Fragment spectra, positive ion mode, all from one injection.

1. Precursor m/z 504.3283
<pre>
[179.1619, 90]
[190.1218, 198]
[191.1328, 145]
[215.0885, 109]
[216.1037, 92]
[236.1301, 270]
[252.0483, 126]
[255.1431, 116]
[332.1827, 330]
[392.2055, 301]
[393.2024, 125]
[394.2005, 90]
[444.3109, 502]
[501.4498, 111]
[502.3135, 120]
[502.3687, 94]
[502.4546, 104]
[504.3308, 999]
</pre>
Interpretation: Composition C27H47NNaO6+; not identified further. A better scan would help confirm this. RT = 505 s

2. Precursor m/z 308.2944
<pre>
[169.1032, 44]
[181.0972, 30]
[193.1003, 43]
[195.1147, 51]
[197.1364, 28]
[199.1471, 26]
[206.1202, 26]
[210.1413, 31]
[219.2124, 30]
[228.2318, 999] [C14H30NO+ (loss of C6H8)]
[229.2351, 65]
[237.1637, 149]
[239.1467, 30]
[239.1796, 31]
[251.1737, 47]
[266.2885, 48]
[289.1936, 27]
[308.2980, 115] [C20H38NO+ (precursor)]
</pre>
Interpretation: Best ion formula, uncertain: C20H38NO+. RT = 506 s

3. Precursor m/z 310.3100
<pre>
[173.1427, 21]
[182.1131, 20]
[187.1460, 23]
[206.1631, 19]
[210.1361, 23]
[211.1461, 31]
[215.1424, 31]
[223.1510, 22]
[225.1648, 36]
[226.1664, 23]
[228.2321, 999] [C14H30NO+ (loss of C6H10)]
[229.2369, 153]
[239.1781, 20]
[241.1586, 41]
[250.1653, 28]
[253.1710, 22]
[308.2977, 32]
[310.3089, 130] [C20H40NO+ (precursor)]
</pre>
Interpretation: C20H40NO+; most likely C20H39NO as [M+H]+. No structure assigned. A better scan would help confirm this. RT = 516 s.
Ranked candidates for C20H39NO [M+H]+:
  N-cyclohexyltetradecanamide, CCCCCCCCCCCCCC(=O)NC1CCCCC1 0.28
  other 0.72

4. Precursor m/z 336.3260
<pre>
[182.1593, 23]
[184.1656, 26]
[195.1769, 38]
[198.1844, 33] [C12H24NO+ (loss of C10H18)]
[210.1908, 45]
[212.2355, 56]
[213.2374, 21]
[219.2110, 208] [C16H27+ (loss of C6H15NO)]
[224.1980, 38]
[236.2362, 64] [C16H30N+ (loss of C6H12O)]
[237.2209, 198] [C16H29O+ (loss of C6H13N)]
[238.2195, 29]
[254.2473, 353] [C16H32NO+ (loss of C6H10)]
[255.2492, 88]
[265.1572, 36]
[334.2161, 27]
[334.3052, 42]
[336.3248, 999] [C22H42NO+ (precursor)]
</pre>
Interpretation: Composition C22H42NO+; not identified further. A better scan would help confirm this. RT = 519 s

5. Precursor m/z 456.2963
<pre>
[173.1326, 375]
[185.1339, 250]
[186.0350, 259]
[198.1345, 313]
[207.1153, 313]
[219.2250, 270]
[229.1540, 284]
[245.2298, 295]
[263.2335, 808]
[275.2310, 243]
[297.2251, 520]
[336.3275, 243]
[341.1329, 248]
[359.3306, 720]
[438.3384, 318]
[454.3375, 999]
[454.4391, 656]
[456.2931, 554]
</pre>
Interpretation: Best ion formula, uncertain: C24H42NO7+. A better scan would help confirm this. Some main peaks are unassigned, so the spectrum may be mixed. RT = 522 s

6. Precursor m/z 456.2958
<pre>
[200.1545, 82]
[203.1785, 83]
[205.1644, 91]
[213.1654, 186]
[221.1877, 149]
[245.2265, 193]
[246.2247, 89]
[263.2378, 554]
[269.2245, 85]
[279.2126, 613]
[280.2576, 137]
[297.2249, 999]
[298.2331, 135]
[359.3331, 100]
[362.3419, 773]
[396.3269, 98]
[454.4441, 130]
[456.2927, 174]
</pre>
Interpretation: Best ion formula, uncertain: C24H42NO7+. RT = 524 s

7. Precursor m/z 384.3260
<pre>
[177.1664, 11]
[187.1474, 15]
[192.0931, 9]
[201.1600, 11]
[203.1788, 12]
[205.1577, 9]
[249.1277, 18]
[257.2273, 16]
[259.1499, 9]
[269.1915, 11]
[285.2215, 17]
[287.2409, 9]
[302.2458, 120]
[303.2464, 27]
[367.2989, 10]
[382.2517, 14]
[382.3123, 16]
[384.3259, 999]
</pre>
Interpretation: Best ion formula, uncertain: C26H42NO+. RT = 525 s

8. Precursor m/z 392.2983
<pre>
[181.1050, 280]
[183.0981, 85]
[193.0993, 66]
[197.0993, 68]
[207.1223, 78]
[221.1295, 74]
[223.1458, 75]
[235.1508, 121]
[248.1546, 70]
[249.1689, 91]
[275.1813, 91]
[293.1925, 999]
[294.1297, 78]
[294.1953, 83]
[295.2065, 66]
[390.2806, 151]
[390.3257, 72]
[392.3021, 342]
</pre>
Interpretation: Candidate ion formulas, none certain: C24H42NOS+ (score 0.10, explains 51%). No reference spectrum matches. RT = 526 s

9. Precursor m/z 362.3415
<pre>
[175.1471, 127] [C13H19+ (loss of C11H25NO)]
[182.1566, 86]
[189.1639, 100] [C14H21+ (loss of C10H23NO)]
[196.1685, 138] [C12H22NO+ (loss of C12H22)]
[210.1864, 115]
[219.2121, 74]
[224.1993, 199]
[238.2159, 73] [C15H28NO+ (loss of C9H16)]
[245.2269, 304] [C18H29+ (loss of C6H15NO)]
[250.2144, 59]
[252.2320, 114] [C16H30NO+ (loss of C8H14)]
[263.2364, 310] [C18H31O+ (loss of C6H13N)]
[264.2335, 80]
[266.2472, 123] [C17H32NO+ (loss of C7H12)]
[278.2478, 69] [C18H32NO+ (loss of C6H12)]
[280.2624, 386] [C18H34NO+ (loss of C6H10)]
[360.3569, 76]
[362.3409, 999] [C24H44NO+ (precursor)]
</pre>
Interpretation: A weak lead: FA 18:2 amide of cyclohexylamine, C24H43NO, [M+H]+. RT = 529 s

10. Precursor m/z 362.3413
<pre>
[182.1576, 134]
[189.1647, 193]
[196.1696, 194] [C12H22NO+ (loss of C12H22)]
[203.1795, 87] [C15H23+ (loss of C9H21NO)]
[210.1845, 267] [C13H24NO+ (loss of C11H20)]
[219.2108, 109] [C16H27+ (loss of C8H17NO)]
[221.2264, 107] [C16H29+ (loss of C8H15NO)]
[224.2019, 190]
[238.2183, 143]
[245.2266, 373] [C18H29+ (loss of C6H15NO)]
[252.2308, 113] [C16H30NO+ (loss of C8H14)]
[263.2367, 385] [C18H31O+ (loss of C6H13N)]
[264.2384, 140]
[266.2491, 82]
[280.2643, 534] [C18H34NO+ (loss of C6H10)]
[281.2661, 145]
[294.2784, 102] [C19H36NO+ (loss of C5H8)]
[362.3417, 999] [C24H44NO+ (precursor)]
</pre>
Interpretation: A weak lead: FA 18:2 amide of cyclohexylamine, C24H43NO, [M+H]+. RT = 530 s

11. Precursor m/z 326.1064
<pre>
[165.9798, 26]
[166.9890, 93]
[185.1466, 15]
[187.1144, 23]
[199.9662, 999] [C7H6NS3+ (loss of C9H18)]
[200.9713, 80]
[201.9631, 98]
[209.1338, 20]
[229.1590, 20]
[241.2011, 16]
[242.2022, 16]
[242.2485, 434]
[243.2508, 102]
[255.1748, 14]
[256.2644, 42]
[257.2664, 13]
[323.2352, 14]
[324.3279, 56]
</pre>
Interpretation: Best ion formula, uncertain: C16H24NS3+. RT = 533 s

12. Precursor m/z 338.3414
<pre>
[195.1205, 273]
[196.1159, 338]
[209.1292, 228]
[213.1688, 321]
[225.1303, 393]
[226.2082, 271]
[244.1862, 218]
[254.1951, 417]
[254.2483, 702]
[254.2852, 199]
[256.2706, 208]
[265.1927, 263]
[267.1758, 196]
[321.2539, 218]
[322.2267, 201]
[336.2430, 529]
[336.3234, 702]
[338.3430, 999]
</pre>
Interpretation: Composition C22H44NO+; not identified further. A better scan would help confirm this. RT = 536 s

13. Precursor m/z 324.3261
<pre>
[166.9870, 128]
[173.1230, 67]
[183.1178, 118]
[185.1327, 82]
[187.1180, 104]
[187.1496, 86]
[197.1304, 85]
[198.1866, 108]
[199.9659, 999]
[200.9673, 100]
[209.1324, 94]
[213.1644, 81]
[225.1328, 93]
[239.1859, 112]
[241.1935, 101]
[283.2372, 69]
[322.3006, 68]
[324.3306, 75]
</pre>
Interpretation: Best ion formula, uncertain: C21H42NO+. A better scan would help confirm this. Some main peaks are unassigned, so the spectrum may be mixed. RT = 538 s

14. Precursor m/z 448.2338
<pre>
[167.9940, 999] [C7H6NS2+]
[168.9969, 98]
[169.9911, 134]
[199.1680, 75]
[245.2282, 80]
[250.1596, 83] [C18H20N+ (loss of C7H18O2S2)]
[279.1981, 82]
[332.2922, 59]
[368.3415, 74]
[382.3024, 60]
[430.1645, 84]
[430.2256, 360]
[431.2239, 187]
[432.1959, 63]
[445.3031, 97]
[446.2668, 83]
[446.3763, 134]
[448.2300, 214] [C25H38NO2S2+ (precursor)]
</pre>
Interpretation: C25H38NO2S2+; most likely C25H37NO2S2 as [M+H]+. No structure assigned. A better scan would help confirm this. RT = 539 s.
Ranked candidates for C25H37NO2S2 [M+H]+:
  CCCCCCC(O)CC=CCCCCCCCC(=O)Sc1nc2ccccc2s1 (in silico) 0.14
  other 0.86

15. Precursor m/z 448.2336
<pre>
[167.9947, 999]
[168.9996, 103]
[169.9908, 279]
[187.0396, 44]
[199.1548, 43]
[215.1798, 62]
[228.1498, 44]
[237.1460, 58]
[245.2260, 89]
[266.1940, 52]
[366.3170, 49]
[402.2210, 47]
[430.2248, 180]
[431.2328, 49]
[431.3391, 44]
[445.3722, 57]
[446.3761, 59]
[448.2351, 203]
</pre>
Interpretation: Best ion formula, uncertain: C25H38NO2S2+. A better scan would help confirm this. RT = 541 s

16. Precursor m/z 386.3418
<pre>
[185.0988, 16]
[189.0720, 24]
[201.1618, 24]
[204.1161, 15]
[209.1013, 18]
[211.1483, 19] [C16H19+ (loss of C10H25NO)]
[213.0407, 17]
[245.2292, 17]
[275.1456, 18]
[287.2320, 39]
[297.1583, 17]
[297.2229, 16]
[304.2626, 257] [C20H34NO+ (loss of C6H10)]
[315.1781, 20]
[324.3360, 18]
[368.3063, 16]
[384.3296, 34]
[386.3421, 999] [C26H44NO+ (precursor)]
</pre>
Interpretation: Best ion formula, uncertain: C26H44NO+. RT = 541 s

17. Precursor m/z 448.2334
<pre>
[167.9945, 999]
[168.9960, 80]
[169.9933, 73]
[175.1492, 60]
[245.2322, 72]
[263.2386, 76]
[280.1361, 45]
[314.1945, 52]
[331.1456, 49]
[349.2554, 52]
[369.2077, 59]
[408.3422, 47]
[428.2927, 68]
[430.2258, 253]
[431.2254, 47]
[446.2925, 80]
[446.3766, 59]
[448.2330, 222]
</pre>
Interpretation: Best ion formula, uncertain: C25H38NO2S2+. A better scan would help confirm this. RT = 542 s

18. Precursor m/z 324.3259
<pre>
[183.1127, 51]
[199.1104, 29]
[199.9695, 52]
[211.1477, 34]
[212.2009, 27]
[213.1631, 28]
[226.2125, 26]
[240.2320, 33]
[241.1622, 32]
[256.2630, 999] [C16H34NO+ (loss of C5H8)]
[257.2671, 65]
[270.2791, 43] [C17H36NO+ (loss of C4H6)]
[279.2068, 34]
[281.2196, 27]
[282.2733, 26]
[322.2593, 41]
[322.3124, 33]
[324.3247, 224] [C21H42NO+ (precursor)]
</pre>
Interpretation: C21H42NO+; most likely C21H41NO as [M+H]+. No structure assigned. RT = 542 s.
Ranked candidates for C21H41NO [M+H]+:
  N-cyclopentylhexadecanamide, CCCCCCCCCCCCCCCC(=O)NC1CCCC1 0.32
  other 0.68

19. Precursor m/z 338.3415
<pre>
[199.9687, 21]
[229.1619, 10]
[256.2632, 999] [C16H34NO+ (loss of C6H10)]
[257.2662, 166]
[258.2683, 13]
[336.3257, 77]
[338.3396, 129] [C22H44NO+ (precursor)]
</pre>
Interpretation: Likely N-cyclohexylhexadecanamide, CCCCCCCCCCCCCCCC(=O)NC1CCCCC1 or a close isomer (C22H43NO, [M+H]+). Likely class: Fatty Acyls. RT = 544 s.
Ranked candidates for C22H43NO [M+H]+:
  N-cyclohexylhexadecanamide, CCCCCCCCCCCCCCCC(=O)NC1CCCCC1 0.74
  other 0.26

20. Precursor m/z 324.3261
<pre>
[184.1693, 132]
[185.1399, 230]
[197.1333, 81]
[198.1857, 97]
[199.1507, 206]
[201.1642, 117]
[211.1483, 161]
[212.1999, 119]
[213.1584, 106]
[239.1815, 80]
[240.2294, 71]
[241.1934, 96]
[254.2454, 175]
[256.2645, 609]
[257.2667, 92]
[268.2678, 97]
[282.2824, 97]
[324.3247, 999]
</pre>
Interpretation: Best ion formula, uncertain: C21H42NO+. RT = 546 s

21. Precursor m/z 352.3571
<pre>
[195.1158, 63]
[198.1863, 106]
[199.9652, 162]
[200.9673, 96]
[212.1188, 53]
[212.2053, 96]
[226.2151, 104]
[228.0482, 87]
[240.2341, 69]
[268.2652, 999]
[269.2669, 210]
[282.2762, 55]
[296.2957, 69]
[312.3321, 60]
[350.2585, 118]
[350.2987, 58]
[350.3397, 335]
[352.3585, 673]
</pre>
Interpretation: Best ion formula, uncertain: C23H46NO+. A better scan would help confirm this. RT = 553 s

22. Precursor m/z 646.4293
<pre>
[216.1390, 57] [C14H18NO+]
[244.1333, 40] [C15H18NO2+]
[262.1421, 82] [C13H21NNaO3+]
[280.1537, 104] [C15H22NO4+]
[284.2918, 57]
[312.3264, 45] [C20H42NO+]
[338.3414, 28] [C22H44NO+]
[364.3572, 111] [C24H46NO+]
[414.2600, 46] [C23H37NNaO4+]
[474.2828, 138] [C25H41NNaO6+ (loss of C10H20O2)]
[475.2863, 32]
[526.3843, 44] [C31H53NNaO4+ (loss of C4H8O4)]
[534.2999, 127]
[586.4099, 340]
[587.4056, 148]
[643.3659, 32]
[644.4196, 37]
[646.4259, 999] [C35H61NNaO8+ (precursor)]
</pre>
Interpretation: Best ion formula, uncertain: C35H61NNaO8+. RT = 554 s

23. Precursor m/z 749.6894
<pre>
[184.0748, 11]
[364.3566, 177] [C24H46NO+]
[365.3627, 25]
[386.3387, 999] [C24H45NNaO+]
[387.3425, 226]
[388.3543, 179] [C24H47NNaO+]
[389.2879, 20]
[389.3608, 33]
[605.5483, 10]
[747.5634, 15]
</pre>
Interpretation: Best ion formula, uncertain: C48H90N2NaO2+. RT = 554 s

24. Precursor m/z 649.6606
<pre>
[191.1796, 24]
[227.2012, 30]
[256.2617, 28]
[284.2960, 23]
[310.3131, 37]
[312.3249, 999] [C20H42NO+]
[313.3309, 185]
[314.3375, 23]
[334.3113, 46] [C22H40NO+]
[335.3102, 54]
[336.3273, 68] [C22H42NO+]
[337.3350, 35]
[338.3408, 498] [C22H44NO+]
[339.3441, 196]
[340.3484, 23]
[647.4318, 44]
[647.4598, 34]
[647.5153, 23]
</pre>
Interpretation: Best ion formula, uncertain: C42H85N2O2+. Likely class: Fatty Acyls. RT = 562 s

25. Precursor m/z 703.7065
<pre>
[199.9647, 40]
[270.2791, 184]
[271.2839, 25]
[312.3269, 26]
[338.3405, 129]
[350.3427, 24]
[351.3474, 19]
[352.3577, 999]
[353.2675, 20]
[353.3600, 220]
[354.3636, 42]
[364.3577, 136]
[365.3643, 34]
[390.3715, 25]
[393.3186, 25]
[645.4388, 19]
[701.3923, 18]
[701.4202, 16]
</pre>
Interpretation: Possibly a dimer of the ion at 352.3577. Candidate ion formulas, none certain: C46H91N2O2+ (score 0.54, explains 57%). The first would be C46H90N2O2 as [M+H]+. Under C46H91N2O2+: fragments: 364.3577 C24H46NO+, 352.3577 C23H46NO+, 338.3405 C22H44NO+, 270.2791 C17H36NO+. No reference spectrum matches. RT = 566 s

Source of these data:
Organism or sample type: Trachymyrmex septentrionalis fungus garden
Mass spectrometer: maXis
This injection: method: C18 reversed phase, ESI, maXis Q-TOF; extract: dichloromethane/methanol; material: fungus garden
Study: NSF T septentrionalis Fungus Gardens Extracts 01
